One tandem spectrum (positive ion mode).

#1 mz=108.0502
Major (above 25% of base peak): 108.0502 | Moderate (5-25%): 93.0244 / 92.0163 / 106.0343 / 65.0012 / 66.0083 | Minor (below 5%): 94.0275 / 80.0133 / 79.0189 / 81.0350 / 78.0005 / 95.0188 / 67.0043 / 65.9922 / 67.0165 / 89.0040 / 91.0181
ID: Unassigned. RT 0.2 min.

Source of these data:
Organism: Rivulariaceae (cyanobacteria)
Acquired on: maXis
Study design: Extracts and solid-phase extraction (SPE) fractions of cyanobacteria (Rivulariaceae) were analysed by LC-MS/MS for molecular networking. The runs include crude extracts, SPE fractions, methanol blanks and QC samples; no treatment comparison is designed.
Extract: crude extract
Method: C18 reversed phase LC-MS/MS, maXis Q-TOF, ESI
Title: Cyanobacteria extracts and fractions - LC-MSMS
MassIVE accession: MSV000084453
